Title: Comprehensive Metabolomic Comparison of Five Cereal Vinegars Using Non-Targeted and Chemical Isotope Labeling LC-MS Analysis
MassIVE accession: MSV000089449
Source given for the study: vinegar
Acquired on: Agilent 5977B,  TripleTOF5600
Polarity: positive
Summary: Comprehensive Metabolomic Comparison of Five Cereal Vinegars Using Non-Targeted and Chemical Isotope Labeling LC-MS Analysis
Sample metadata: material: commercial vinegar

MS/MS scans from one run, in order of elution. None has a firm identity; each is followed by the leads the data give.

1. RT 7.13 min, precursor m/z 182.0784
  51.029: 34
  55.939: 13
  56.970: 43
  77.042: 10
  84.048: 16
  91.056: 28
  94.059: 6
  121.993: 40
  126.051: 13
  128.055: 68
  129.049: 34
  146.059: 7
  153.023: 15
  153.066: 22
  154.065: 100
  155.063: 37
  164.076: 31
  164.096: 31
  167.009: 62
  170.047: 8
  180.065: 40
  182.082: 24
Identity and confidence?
Tentative composition C12H9N2+. The selected precursor is its M+1 isotope peak.

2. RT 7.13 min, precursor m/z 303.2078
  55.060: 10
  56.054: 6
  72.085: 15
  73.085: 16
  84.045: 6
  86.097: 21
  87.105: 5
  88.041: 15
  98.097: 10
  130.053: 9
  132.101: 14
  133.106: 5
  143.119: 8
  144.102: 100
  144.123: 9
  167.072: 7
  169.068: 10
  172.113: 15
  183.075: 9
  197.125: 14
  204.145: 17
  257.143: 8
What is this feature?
By mass alone: 172.113 C12H14N+, 144.123 C5H14N5+, 98.097 C6H12N+, 86.097 C5H12N+, 84.045 C4H6NO+. Commonly read as 86.097 (leucine or isoleucine immonium), though other structures fit. Tentative formulas, best first: C18H27N2O2+, score 0.12.

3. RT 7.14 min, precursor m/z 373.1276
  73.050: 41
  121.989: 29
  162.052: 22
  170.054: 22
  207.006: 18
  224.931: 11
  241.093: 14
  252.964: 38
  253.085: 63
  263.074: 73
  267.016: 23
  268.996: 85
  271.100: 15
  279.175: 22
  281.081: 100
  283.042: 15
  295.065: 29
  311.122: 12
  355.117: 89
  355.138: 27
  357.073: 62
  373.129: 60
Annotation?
Tentative composition C20H21O7+. Some main peaks are unassigned, so the spectrum may be mixed.

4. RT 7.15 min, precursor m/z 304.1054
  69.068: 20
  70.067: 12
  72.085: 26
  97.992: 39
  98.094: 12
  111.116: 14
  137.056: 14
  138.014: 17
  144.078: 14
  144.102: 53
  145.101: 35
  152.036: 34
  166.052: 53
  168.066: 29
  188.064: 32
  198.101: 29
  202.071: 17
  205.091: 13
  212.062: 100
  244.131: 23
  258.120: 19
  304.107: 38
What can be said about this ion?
By mass alone: 168.066 C8H10NO3+, 145.101 C11H13+.

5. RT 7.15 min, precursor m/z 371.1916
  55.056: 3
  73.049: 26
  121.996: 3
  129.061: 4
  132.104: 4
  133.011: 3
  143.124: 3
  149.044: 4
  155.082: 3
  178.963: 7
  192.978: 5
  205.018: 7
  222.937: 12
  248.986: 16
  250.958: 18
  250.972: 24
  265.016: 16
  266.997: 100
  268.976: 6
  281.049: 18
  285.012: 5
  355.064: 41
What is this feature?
Reads as siloxane background ion. (p = 0.95)

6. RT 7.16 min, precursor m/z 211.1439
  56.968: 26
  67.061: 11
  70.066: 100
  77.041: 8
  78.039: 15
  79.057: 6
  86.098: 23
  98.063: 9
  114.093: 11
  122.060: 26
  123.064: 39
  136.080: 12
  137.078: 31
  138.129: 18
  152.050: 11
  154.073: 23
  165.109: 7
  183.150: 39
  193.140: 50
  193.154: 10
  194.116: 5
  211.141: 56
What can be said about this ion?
Precursor loses CO to 183.150. By mass alone: 70.066 C4H8N+. Commonly read as 70.066 (proline immonium), though other structures fit.

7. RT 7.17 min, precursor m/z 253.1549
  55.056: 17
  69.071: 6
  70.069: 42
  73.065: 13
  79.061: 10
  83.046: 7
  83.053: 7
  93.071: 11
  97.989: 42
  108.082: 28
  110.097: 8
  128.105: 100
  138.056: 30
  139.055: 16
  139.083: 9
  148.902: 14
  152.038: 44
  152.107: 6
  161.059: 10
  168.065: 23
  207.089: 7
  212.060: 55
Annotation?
By mass alone: 138.056 C7H8NO2+, 110.097 C7H12N+, 108.082 C7H10N+, 69.071 C5H9+.

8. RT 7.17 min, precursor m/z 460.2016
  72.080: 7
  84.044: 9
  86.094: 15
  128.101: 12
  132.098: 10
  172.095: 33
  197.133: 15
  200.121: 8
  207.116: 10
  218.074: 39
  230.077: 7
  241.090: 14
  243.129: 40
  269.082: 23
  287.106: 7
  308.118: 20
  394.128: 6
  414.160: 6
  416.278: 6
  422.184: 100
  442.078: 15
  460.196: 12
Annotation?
By mass alone: 84.044 C4H6NO+, 72.080 C4H10N+.
